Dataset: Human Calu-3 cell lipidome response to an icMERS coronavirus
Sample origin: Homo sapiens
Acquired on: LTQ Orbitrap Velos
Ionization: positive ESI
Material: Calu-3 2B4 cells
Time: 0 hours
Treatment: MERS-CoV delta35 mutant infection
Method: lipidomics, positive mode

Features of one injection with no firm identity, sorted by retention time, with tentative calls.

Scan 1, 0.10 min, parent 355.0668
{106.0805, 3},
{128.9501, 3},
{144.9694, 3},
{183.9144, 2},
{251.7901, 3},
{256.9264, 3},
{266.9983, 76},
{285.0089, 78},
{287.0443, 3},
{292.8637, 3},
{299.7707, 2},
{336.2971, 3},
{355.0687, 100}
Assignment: Reads as siloxane background ion. This scan alone may not settle the call. Confidence 0.93.

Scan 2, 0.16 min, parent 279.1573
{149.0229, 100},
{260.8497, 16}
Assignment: Likely formula C16H22O4 ([M+H]+, ion C16H23O4+). Likely class: Benzene and substituted derivatives. This scan alone may not settle the call. Confidence 0.90.
Possible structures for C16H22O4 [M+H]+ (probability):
  Dibutyl phthalate, CCCCOC(=O)c1ccccc1C(=O)OCCCC: 29%
  Diisobutyl phthalate, CC(C)COC(=O)c1ccccc1C(=O)OCC(C)C: 7%
  MEHP, CCCCC(CC)COC(=O)c1ccccc1C(=O)O: 7%
  Octyl hydrogen phthalate, CCCCCCCCOC(=O)c1ccccc1C(=O)O: 6%
  none of these: 51%
Peak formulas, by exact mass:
  149.0229 C8H5O3+

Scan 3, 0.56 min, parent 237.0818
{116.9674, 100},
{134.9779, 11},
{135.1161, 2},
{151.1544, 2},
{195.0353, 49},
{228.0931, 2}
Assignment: Probably not a sample metabolite as such: calcium adduct ion, CaC8H21O3S+. Confidence 0.93.

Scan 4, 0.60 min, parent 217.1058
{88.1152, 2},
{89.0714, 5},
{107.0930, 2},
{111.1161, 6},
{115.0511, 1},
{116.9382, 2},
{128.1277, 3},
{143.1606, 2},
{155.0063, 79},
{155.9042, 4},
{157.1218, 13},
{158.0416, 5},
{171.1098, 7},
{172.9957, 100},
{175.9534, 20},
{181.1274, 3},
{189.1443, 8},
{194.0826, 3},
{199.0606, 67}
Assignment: Small ions: 157.1218 C9H17O2+, 111.1161 C8H15+.

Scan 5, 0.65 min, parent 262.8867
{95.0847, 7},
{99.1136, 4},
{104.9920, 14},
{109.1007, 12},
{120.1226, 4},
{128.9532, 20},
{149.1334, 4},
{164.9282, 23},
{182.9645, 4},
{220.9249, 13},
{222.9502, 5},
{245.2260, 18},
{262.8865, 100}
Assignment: Reads as inorganic or metal-containing ion. This scan alone may not settle the call. Confidence 0.78.

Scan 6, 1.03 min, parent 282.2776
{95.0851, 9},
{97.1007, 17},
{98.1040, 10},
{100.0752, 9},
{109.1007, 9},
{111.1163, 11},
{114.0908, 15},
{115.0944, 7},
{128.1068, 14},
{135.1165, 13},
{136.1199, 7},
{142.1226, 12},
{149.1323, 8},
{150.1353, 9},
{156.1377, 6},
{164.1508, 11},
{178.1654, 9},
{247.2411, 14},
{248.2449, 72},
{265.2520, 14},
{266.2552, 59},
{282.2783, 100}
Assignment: Composition C18H36NO+; not identified further.

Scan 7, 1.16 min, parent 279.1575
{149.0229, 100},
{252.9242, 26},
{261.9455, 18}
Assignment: Likely formula C16H22O4 ([M+H]+, ion C16H23O4+). Likely class: Benzene and substituted derivatives. Confidence 0.77.
Possible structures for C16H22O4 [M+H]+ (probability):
  Dibutyl phthalate, CCCCOC(=O)c1ccccc1C(=O)OCCCC: 27%
  Diisobutyl phthalate, CC(C)COC(=O)c1ccccc1C(=O)OCC(C)C: 7%
  Octyl hydrogen phthalate, CCCCCCCCOC(=O)c1ccccc1C(=O)O: 5%
  none of these: 61%
Peak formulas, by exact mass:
  149.0229 C8H5O3+

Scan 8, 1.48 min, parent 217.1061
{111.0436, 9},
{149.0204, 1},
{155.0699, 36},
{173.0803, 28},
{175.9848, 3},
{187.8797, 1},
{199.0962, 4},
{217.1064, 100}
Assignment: [M+H]+ of C10H16O5; best candidate, uncertain: Lactone G (AA-DEG), O=C1CCCCC(=O)OCCOCCO1. This scan alone may not settle the call. Confidence 0.57.
Possible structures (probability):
  Lactone G (AA-DEG), O=C1CCCCC(=O)OCCOCCO1 as [M+H]+: 57%
  bis(2-hydroxyethyl) hexanedioate, O=C(CCCCC(=O)OCCO)OCCO as [M+H-H2O]+: 5%
  none of these: 38%
Peak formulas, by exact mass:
  217.1064 precursor
  199.0962 C10H15O4+
  173.0803 C8H13O4+
  155.0699 C8H11O3+
  111.0436 C6H7O2+

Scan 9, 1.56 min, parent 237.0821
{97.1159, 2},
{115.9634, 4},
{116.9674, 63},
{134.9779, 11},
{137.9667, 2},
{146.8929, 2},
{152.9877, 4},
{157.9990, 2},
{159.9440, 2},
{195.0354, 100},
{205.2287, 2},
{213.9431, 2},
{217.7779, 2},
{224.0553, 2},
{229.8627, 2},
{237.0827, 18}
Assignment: Probably not a sample metabolite as such: calcium adduct ion, CaC8H21O3S+. Confidence 0.93.

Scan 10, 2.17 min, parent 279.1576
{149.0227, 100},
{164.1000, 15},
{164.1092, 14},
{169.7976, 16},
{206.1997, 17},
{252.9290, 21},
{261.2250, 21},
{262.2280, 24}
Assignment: Likely formula C16H22O4 ([M+H]+, ion C16H23O4+).

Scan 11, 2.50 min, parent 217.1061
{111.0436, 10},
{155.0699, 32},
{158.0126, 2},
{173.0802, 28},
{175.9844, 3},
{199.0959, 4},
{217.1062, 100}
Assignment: Mass differences fit H2O to 199.0959. Formula candidates: C10H17O5+ 0.86. The first would be C10H16O5 as [M+H]+. Under C10H17O5+: assigned ions: 199.0959 C10H15O4+, 173.0802 C8H13O4+, 155.0699 C8H11O3+, 111.0436 C6H7O2+.

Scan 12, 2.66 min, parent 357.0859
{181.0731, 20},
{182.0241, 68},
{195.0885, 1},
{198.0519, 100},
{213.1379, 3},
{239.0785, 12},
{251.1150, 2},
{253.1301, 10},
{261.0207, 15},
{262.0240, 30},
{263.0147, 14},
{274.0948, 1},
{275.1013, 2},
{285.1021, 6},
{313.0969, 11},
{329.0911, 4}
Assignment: [M+Na]+ of C16H18N2O4S; probably Penicillin G, CC1(C)SC2C(NC(=O)Cc3ccccc3)C(=O)N2C1C(=O)O or a near isomer. Likely class: Peptidomimetics. Confidence 0.89.
Possible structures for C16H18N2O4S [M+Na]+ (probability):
  Penicillin G, CC1(C)SC2C(NC(=O)Cc3ccccc3)C(=O)N2C1C(=O)O: 89%
  none of these: 11%
Peak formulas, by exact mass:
  313.0969 C15H18N2NaO2S+
  285.1021 C14H18N2NaOS+
  261.0207 C13H9O4S+
  253.1301 C14H18N2NaO+
  239.0785 C12H12N2NaO2+
  198.0519 C10H9NNaO2+
  182.0241 C6H9NNaO2S+
  181.0731 C10H10N2Na+

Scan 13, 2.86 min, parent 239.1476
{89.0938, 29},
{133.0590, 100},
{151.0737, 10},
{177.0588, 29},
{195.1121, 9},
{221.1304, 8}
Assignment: Composition C10H23O6+; not identified further. This scan alone may not settle the call. Some main peaks are unassigned, so the spectrum may be mixed.

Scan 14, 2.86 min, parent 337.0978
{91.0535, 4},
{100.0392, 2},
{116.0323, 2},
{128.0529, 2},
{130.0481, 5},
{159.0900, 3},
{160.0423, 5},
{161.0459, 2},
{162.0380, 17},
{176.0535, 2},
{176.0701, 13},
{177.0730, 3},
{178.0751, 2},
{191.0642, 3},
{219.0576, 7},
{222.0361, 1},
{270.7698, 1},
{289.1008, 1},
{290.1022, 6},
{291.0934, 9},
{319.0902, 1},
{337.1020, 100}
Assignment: Mass differences fit CH2O2 to 291.0934. Small ions: 100.0392 C4H6NO2+, 91.0535 C7H7+.

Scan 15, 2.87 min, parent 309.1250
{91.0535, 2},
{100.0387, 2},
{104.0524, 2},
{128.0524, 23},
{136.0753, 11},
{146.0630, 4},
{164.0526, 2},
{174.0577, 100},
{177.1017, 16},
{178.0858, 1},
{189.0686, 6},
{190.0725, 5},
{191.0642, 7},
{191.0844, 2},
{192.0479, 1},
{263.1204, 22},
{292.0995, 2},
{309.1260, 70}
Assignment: Likely benzylpenilloic acid, CC1(C)SC(CNC(=O)Cc2ccccc2)NC1C(=O)O (C15H20N2O3S, [M+H]+). Likely class: Carboxylic acids and derivatives. Confidence 0.78.
Possible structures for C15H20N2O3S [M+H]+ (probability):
  benzylpenilloic acid, CC1(C)SC(CNC(=O)Cc2ccccc2)NC1C(=O)O: 78%
  none of these: 22%
Peak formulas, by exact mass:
  309.1260 precursor
  263.1204 C14H19N2OS+
  189.0686 C7H13N2O2S+ from *NCC1NC(C(=O)O)C(C)(C)S1
  177.1017 C10H13N2O+
  174.0577 C7H12NO2S+ from *CC1NC(C(=O)O)C(C)(C)S1
  146.0630 C6H12NOS+
  136.0753 C8H10NO+ from *NC(=O)Cc1ccccc1
  128.0524 C6H10NS+

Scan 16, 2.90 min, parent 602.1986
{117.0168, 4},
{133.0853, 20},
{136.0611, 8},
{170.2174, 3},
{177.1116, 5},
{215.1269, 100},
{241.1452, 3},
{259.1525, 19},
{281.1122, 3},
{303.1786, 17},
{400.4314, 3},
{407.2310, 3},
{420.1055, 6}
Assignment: Small ions: 136.0611 C5H6N5+, 133.0853 C6H13O3+.

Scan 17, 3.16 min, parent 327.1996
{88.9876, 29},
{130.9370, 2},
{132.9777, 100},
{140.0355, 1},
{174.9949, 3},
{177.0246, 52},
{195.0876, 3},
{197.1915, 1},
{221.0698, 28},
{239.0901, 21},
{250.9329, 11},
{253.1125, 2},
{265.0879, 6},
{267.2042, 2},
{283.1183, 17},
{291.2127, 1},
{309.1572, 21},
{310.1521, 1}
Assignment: Composition C14H31O8+; not identified further. This scan alone may not settle the call. Some main peaks are unassigned, so the spectrum may be mixed.

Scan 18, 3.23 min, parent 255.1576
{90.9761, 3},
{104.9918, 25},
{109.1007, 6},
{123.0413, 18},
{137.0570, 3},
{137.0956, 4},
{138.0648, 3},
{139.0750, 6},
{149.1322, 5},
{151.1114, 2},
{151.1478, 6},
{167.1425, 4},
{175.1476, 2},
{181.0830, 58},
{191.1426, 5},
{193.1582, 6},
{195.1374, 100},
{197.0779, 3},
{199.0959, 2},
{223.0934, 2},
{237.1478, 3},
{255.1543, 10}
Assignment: Likely formula C14H22O4 ([M+H]+, ion C14H23O4+).

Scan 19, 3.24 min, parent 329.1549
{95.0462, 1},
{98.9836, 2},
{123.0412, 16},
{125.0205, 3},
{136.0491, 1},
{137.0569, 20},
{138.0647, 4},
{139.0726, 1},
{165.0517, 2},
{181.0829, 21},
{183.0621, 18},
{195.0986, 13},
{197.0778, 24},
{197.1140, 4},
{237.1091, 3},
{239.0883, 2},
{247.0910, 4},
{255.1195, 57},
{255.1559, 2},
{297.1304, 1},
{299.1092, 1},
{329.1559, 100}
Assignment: Formula candidates: C14H26NaO7+ 0.17.

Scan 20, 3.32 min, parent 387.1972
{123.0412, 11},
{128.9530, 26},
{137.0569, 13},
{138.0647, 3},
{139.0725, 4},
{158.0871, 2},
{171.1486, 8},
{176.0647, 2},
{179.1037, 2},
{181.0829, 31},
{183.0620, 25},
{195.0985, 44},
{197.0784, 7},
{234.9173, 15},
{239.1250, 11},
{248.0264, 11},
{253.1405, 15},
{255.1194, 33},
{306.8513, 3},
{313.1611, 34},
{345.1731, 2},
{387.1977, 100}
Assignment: Likely formula C17H32O8 ([M+Na]+, ion C17H32NaO8+). This scan alone may not settle the call. Confidence 0.73.
Peak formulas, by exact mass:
  387.1977 precursor
  313.1611 C14H26NaO6+
  255.1194 C11H20NaO5+
  253.1405 C12H22NaO4+
  239.1250 C11H20NaO4+
  197.0784 C8H14NaO4+
  195.0985 C9H16NaO3+
  183.0620 C7H12NaO4+
  181.0829 C8H14NaO3+
  179.1037 C9H16NaO2+
  139.0725 C6H12NaO2+
  137.0569 C6H10NaO2+
  123.0412 C5H8NaO2+

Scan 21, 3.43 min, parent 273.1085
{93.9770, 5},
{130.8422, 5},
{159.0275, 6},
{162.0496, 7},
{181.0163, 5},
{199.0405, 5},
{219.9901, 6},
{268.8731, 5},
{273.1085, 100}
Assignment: Composition C14H18NaO4+; not identified further. This ion alone may not settle the call.

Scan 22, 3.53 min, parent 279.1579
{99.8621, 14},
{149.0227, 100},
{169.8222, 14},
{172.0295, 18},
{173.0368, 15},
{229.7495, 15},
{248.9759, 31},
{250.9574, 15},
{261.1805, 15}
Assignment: Composition C16H23O4+; not identified further. This scan alone may not settle the call.
